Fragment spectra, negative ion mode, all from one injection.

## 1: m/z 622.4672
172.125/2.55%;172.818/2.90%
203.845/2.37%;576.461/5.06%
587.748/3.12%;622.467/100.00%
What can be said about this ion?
Best ion formula, uncertain: C36H64NO7-. tR 7.1 min. Collision energy 35.

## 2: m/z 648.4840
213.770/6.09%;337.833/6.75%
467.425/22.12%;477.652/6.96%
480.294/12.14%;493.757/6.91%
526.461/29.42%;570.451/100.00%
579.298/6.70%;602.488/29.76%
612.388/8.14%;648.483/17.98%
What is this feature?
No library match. No confident formula. tR 7.3 min. Collision energy 35.

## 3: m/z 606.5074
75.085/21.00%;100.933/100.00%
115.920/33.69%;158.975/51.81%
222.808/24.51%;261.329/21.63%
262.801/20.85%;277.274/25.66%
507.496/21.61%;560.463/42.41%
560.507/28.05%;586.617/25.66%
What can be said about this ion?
The ion is C37H68NO5-. This scan alone may not settle the call. Some main peaks are unassigned, so the spectrum may be mixed. The spectrum may be mixed. tR 7.2 min. Collision energy 35.

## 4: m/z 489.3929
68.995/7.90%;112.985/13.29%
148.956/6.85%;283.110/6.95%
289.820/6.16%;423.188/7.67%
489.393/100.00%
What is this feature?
Best ion formula, uncertain: C31H53O4-. This scan alone may not settle the call. tR 7.2 min. Collision energy 35.

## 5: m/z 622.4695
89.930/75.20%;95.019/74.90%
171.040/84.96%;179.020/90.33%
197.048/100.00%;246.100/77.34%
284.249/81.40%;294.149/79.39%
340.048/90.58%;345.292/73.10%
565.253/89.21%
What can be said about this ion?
Best ion formula, uncertain: C36H64NO7-. This scan alone may not settle the call. tR 7.2 min. Collision energy 35.

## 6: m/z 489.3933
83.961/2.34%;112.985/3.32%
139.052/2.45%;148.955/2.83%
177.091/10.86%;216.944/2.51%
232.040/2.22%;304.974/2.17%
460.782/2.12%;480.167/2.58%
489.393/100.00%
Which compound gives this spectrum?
The ion is C31H53O4-. This scan alone may not settle the call. tR 7.3 min. Collision energy 35.

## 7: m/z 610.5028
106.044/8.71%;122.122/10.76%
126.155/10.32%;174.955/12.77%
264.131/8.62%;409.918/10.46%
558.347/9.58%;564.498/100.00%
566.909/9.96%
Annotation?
Best ion formula, uncertain: C36H68NO6-. (p = 0.65). tR 7.1 min. Collision energy 35.
Peaks: 564.498 C35H66NO4- (CH2O2 lost)

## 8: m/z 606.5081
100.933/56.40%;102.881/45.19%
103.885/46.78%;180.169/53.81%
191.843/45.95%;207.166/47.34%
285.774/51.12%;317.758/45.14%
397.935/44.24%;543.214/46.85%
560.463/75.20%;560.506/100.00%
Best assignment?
Best ion formula, uncertain: C37H68NO5-. Some main peaks are unassigned, so the spectrum may be mixed. The spectrum may be mixed. tR 7.1 min. Collision energy 35.

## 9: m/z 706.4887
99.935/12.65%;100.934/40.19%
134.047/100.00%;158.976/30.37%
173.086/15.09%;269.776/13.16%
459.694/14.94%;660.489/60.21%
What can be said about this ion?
Best ion formula, uncertain: C41H64N5O5-. (p = 0.71). tR 7.2 min. Collision energy 35.
Possible structures for C40H63N5O3 [M+HCOO]- (probability): 0.32 adenosylhopane, CC(CCC1OC(n2cnc3c(N)ncnc32)C(O)C1O)C1CCC2(C)C1CCC1(C)C2CCC2C3(C)CCCC(C)(C)C3CCC21C; 0.03 CC(CCC1OC(n2cnc3c(N)ncnc32)C(O)C1O)C1CC2CCC3(C)C(CCC4C5(C)CCCC(C)(C)C5CCC43C)C2(C)C1; 0.65 none of these
Peaks: 660.489 C40H62N5O3- (CH2O2 lost); 134.047 C5H4N5-

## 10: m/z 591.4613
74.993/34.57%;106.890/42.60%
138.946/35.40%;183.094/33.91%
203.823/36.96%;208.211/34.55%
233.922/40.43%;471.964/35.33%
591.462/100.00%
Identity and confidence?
The ion is C36H63O6-. This scan alone may not settle the call. Some main peaks are unassigned, so the spectrum may be mixed. tR 7.1 min. Collision energy 35.

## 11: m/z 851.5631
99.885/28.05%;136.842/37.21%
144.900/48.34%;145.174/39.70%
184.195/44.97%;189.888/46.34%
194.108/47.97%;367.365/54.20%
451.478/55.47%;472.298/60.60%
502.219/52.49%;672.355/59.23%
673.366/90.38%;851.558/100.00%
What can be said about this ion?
Best ion formula, uncertain: C44H84O13P-. This scan alone may not settle the call. Some main peaks are unassigned, so the spectrum may be mixed. tR 7.1 min. Collision energy 35.

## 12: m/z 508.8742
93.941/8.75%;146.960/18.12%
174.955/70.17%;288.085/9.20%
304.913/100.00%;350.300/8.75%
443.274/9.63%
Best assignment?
Likely inorganic or metal-containing ion. (p = 0.80) The spectrum may be mixed. tR 7.0 min. Collision energy 35.

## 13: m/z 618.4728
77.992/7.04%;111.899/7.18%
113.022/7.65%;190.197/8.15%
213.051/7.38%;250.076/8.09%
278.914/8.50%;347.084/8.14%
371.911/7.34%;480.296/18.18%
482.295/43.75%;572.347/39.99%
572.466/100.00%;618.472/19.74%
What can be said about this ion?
The ion is C37H64NO6-. tR 7.1 min. Collision energy 35.

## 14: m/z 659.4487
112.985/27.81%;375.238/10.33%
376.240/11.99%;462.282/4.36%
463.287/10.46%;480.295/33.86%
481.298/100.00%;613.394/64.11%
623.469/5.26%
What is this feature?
The ion is C37H64NaO8-. Another ion of the same compound would help confirm this. Some main peaks are unassigned, so the spectrum may be mixed. The spectrum may be mixed. tR 7.1 min. Collision energy 35.

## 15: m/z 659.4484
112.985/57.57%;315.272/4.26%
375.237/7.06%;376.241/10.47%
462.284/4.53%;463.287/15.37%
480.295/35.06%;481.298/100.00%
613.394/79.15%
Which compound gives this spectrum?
The ion is C37H64NaO8-. Another ion of the same compound would help confirm this. Some main peaks are unassigned, so the spectrum may be mixed. tR 7.3 min. Collision energy 35.

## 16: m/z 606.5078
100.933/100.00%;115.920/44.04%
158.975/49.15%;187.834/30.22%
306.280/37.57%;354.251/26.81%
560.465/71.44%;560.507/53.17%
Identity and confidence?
The ion is C37H68NO5-. Some main peaks are unassigned, so the spectrum may be mixed. The spectrum may be mixed. tR 7.0 min. Collision energy 35.

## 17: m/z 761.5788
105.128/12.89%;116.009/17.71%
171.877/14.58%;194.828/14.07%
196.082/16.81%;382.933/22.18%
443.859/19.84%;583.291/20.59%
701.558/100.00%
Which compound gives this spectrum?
Tentatively the lipid PE-Cer 37:1;O2 (C39H79N2O6P, [M+CH3COO]-). Some main peaks are unassigned, so the spectrum may be mixed. tR 7.1 min. Collision energy 35.

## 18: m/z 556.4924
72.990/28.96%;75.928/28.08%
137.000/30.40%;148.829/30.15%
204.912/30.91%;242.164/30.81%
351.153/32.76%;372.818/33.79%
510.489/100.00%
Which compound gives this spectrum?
Best ion formula, uncertain: C33H66NO5-. Some main peaks are unassigned, so the spectrum may be mixed. tR 7.1 min. Collision energy 35.

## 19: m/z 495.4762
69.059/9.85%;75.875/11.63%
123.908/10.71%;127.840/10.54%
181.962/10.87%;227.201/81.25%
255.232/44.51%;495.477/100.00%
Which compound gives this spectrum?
Ion C32H63O3-, likely [M-H]- of C32H64O3; structure open. Likely class: Fatty Acyls. This scan alone may not settle the call. (p = 0.86). tR 7.3 min. Collision energy 35.
Possible structures for C32H64O3 [M-H]- (probability): 0.05 12-hydroxyoctadecyl tetradecanoate, CCCCCCCCCCCCCC(=O)OCCCCCCCCCCCC(O)CCCCCC; 0.03 7-hydroxyoctadecyl tetradecanoate, CCCCCCCCCCCCCC(=O)OCCCCCCC(O)CCCCCCCCCCC; 0.92 none of these
Peaks: 495.477 precursor; 255.232 C16H31O2-; 227.201 C14H27O2-

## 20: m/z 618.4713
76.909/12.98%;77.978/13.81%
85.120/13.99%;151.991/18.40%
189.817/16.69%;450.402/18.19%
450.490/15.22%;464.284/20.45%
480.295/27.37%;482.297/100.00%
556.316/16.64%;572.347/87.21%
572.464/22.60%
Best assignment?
The ion is C37H64NO6-. This scan alone may not settle the call. Some main peaks are unassigned, so the spectrum may be mixed. The spectrum may be mixed. tR 7.1 min. Collision energy 35.

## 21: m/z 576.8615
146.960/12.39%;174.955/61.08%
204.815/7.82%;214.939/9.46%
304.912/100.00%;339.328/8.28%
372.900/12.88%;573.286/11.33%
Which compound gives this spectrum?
Likely inorganic or metal-containing ion. (p = 0.80). tR 7.2 min. Collision energy 35.

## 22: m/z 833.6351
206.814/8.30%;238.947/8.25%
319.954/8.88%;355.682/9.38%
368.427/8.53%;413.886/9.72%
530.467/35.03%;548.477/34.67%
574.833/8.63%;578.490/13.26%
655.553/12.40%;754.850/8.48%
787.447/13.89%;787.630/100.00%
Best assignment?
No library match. No confident formula. Mass differences fit CH2O2 to 787.630. tR 7.1 min. Collision energy 35.

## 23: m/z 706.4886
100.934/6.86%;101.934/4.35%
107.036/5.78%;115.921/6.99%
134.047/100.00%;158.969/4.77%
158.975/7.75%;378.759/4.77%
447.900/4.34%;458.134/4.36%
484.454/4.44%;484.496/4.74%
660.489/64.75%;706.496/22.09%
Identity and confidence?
Best ion formula, uncertain: C41H64N5O5-. (p = 0.71). tR 7.3 min. Collision energy 35.
Possible structures for C40H63N5O3 [M+HCOO]- (probability): 0.32 adenosylhopane, CC(CCC1OC(n2cnc3c(N)ncnc32)C(O)C1O)C1CCC2(C)C1CCC1(C)C2CCC2C3(C)CCCC(C)(C)C3CCC21C; 0.03 CC(CCC1OC(n2cnc3c(N)ncnc32)C(O)C1O)C1CC2CCC3(C)C(CCC4C5(C)CCCC(C)(C)C5CCC43C)C2(C)C1; 0.65 none of these
Peaks: 706.496 precursor; 660.489 C40H62N5O3- (CH2O2 lost); 134.047 C5H4N5-

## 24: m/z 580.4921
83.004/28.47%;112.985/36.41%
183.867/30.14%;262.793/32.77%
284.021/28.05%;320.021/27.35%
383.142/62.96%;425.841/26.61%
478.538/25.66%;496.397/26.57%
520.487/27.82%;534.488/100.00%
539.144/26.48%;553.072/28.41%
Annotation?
Best ion formula, uncertain: C35H66NO5-. This scan alone may not settle the call. tR 7.1 min. Collision energy 35.

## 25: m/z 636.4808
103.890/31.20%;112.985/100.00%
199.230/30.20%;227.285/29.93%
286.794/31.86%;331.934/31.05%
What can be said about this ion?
Best ion formula, uncertain: C35H67NNaO7-. Another ion of the same compound would help confirm this. (p = 0.88). tR 7.3 min. Collision energy 35.
Peaks: 112.985 C2H2NaO4-

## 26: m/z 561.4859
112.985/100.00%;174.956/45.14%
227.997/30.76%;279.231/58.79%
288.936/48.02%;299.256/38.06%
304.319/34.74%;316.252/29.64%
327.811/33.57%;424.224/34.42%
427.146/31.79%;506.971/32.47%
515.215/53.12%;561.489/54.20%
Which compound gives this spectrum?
The ion is C36H65O4-. This scan alone may not settle the call. Some main peaks are unassigned, so the spectrum may be mixed. The spectrum may be mixed. tR 7.1 min. Collision energy 35.

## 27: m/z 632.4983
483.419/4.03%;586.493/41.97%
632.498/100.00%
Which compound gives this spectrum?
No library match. Tentative formulas, best first: C37H66N3O5- (score 0.42, explains 86%). Mass differences fit CH2O2 to 586.493. tR 7.2 min. Collision energy 35.

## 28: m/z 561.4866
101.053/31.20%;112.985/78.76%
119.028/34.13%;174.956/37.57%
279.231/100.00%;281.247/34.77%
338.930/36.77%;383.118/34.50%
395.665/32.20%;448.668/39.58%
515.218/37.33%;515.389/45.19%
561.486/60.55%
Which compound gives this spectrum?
Best ion formula, uncertain: C36H65O4-. Some main peaks are unassigned, so the spectrum may be mixed. The spectrum may be mixed. tR 7.2 min. Collision energy 35.

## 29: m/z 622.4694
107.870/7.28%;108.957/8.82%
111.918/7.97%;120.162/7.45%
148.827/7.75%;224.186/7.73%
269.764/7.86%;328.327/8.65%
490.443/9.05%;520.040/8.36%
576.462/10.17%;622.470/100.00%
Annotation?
Best ion formula, uncertain: C36H64NO7-. This scan alone may not settle the call. tR 7.3 min. Collision energy 35.

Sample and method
Species: Homo sapiens
Instrument: Obitrap ID-X Tribrid
Sample metadata: decomposition stage: Skeletonised; material: tibial bone; time: 834 days post-mortem; method: HILIC, negative ESI, metabolomics; clinical group: deceased body donor
Dataset: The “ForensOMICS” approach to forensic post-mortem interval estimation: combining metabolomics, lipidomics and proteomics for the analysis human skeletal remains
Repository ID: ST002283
